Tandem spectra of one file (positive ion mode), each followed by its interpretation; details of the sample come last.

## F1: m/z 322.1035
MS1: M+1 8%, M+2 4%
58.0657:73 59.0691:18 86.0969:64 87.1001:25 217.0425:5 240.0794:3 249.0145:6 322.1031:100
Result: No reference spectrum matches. No confident formula. Fragments with one fitting formula: 86.0969 C5H12N+, 58.0657 C3H8N+. Commonly read as 86.0969 (leucine or isoleucine immonium), though other structures fit. It comes off at 0.8 min. Energy setting: 57.

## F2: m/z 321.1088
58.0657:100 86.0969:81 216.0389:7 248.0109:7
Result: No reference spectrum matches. Ranked ion formulas (unconfirmed): C16H21N2OS2+ (score 0.77, explains 78%); C15H17N2O6+ (score 0.14, explains 69%). If right, neutral C16H20N2OS2, [M+H]+. Fragments with one fitting formula: 86.0969 C5H12N+, 58.0657 C3H8N+. Commonly read as 86.0969 (leucine or isoleucine immonium), though other structures fit. The spectrum may be mixed. It comes off at 0.8 min. Energy setting: 57.

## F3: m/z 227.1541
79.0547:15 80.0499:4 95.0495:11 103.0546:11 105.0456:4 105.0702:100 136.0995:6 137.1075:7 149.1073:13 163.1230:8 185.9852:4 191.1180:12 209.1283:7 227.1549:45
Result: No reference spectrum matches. No confident formula. Fragments with one fitting formula: 149.1073 C9H13N2+, 105.0702 C8H9+, 103.0546 C8H7+, 79.0547 C6H7+. The spectrum may be mixed. It comes off at 0.7 min. Energy setting: 57.

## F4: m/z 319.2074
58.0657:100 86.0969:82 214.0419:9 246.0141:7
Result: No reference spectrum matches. No confident formula. Fragments with one fitting formula: 86.0969 C5H12N+, 58.0657 C3H8N+. Commonly read as 86.0969 (leucine or isoleucine immonium), though other structures fit. The spectrum may be mixed. It comes off at 0.7 min. Energy setting: 57.

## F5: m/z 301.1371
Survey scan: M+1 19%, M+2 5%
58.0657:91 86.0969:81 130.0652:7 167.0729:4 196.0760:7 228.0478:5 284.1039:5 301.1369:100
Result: Tentatively 10-[3-(dimethylamino)propyl]phenothiazin-2-ol, CN(C)CCCN1c2ccccc2Sc2ccc(O)cc21 or a related isomer (C17H20N2OS, [M+H]+). It comes off at 1.2 min. Energy setting: 57.

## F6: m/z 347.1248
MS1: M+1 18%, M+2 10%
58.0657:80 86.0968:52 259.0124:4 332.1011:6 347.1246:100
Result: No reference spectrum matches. Ranked ion formulas (unconfirmed): C18H23N2OS2+ (score 0.65, explains 77%); C17H19N2O6+ (score 0.13, explains 81%). If right, neutral C18H22N2OS2, [M+H]+. Fragments with one fitting formula: 86.0968 C5H12N+, 58.0657 C3H8N+. Commonly read as 86.0968 (leucine or isoleucine immonium), though other structures fit. It comes off at 1.6 min. Energy setting: 57.

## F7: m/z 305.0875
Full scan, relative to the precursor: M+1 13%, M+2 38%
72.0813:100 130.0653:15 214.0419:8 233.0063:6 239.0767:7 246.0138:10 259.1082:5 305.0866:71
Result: [M+H]+ of C16H17ClN2S, probably 3-(2-chloro-10-phenothiazinyl)-N-methyl-1-propanamine, CNCCCN1c2ccccc2Sc2ccc(Cl)cc21. Class: Benzothiazines. It comes off at 0.9 min. Energy setting: 57.
Candidates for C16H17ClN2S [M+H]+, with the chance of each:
  3-(2-chloro-10-phenothiazinyl)-N-methyl-1-propanamine, CNCCCN1c2ccccc2Sc2ccc(Cl)cc21: 0.81
  other: 0.19

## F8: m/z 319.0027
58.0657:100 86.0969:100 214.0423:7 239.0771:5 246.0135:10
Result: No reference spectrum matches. Ranked ion formulas (unconfirmed): C8H12N2NaO6S2+ (score 0.28, explains 70%). Fragments with one fitting formula: 86.0969 C5H12N+, 58.0657 C3H8N+. Commonly read as 86.0969 (leucine or isoleucine immonium), though other structures fit. The spectrum may be mixed. It comes off at 0.7 min. Energy setting: 57.

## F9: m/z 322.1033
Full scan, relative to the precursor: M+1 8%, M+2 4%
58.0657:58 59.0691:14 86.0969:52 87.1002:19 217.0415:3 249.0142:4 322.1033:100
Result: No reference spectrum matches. No confident formula. Fragments with one fitting formula: 86.0969 C5H12N+, 58.0657 C3H8N+. Commonly read as 86.0969 (leucine or isoleucine immonium), though other structures fit. It comes off at 0.4 min. Energy setting: 57.

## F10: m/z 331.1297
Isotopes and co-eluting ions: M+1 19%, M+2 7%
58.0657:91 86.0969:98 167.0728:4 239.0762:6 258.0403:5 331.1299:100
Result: [M+H]+ of C18H22N2S2, probably CSc1ccc2c(c1)N(CCCN(C)C)c1ccccc1S2. Class: Benzothiazines. It comes off at 0.8 min. Energy setting: 57.
Candidates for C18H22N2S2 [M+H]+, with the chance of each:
  CSc1ccc2c(c1)N(CCCN(C)C)c1ccccc1S2: 0.71
  other: 0.29

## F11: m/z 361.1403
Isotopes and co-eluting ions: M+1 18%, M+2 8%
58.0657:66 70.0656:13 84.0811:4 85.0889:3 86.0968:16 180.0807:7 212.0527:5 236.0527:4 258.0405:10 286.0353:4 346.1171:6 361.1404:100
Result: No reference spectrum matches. Ranked ion formulas (unconfirmed): C19H25N2OS2+ (score 0.61, explains 59%); C18H21N2O6+ (score 0.11, explains 56%). If right, neutral C19H24N2OS2, [M+H]+. Fragments with one fitting formula: 86.0968 C5H12N+, 84.0811 C5H10N+, 70.0656 C4H8N+, 58.0657 C3H8N+. Commonly read as 86.0968 (leucine or isoleucine immonium), 70.0656 (proline immonium), though other structures fit. It comes off at 2.2 min. Energy setting: 57.

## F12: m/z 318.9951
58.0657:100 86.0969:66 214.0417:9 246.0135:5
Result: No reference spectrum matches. No confident formula. Fragments with one fitting formula: 86.0969 C5H12N+, 58.0657 C3H8N+. Commonly read as 86.0969 (leucine or isoleucine immonium), though other structures fit. The spectrum may be mixed. It comes off at 0.8 min. Energy setting: 57.

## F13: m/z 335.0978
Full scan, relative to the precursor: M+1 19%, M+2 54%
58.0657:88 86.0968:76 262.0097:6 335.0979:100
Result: [M+H]+ of C17H19ClN2OS; best candidate, uncertain: 8-chloro-10-[3-(dimethylamino)propyl]-3-phenothiazinol, CN(C)CCCN1c2ccc(O)cc2Sc2ccc(Cl)cc21. It comes off at 0.9 min. Energy setting: 57.
Candidates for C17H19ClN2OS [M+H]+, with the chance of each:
  8-chloro-10-[3-(dimethylamino)propyl]-3-phenothiazinol, CN(C)CCCN1c2ccc(O)cc2Sc2ccc(Cl)cc21: 0.69
  CN(C)CCCN1c2ccccc2S(=O)c2ccc(Cl)cc21: 0.06
  other: 0.25

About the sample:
MS platform: Thermo Q Exactive HF hybrid Orbitrap
Medium: Brain Heart Infusion
Run type: medium control
Dose: 20 µM
Treatment: Chlorpromazinehydrochloride
Material: bacterial growth medium
Study: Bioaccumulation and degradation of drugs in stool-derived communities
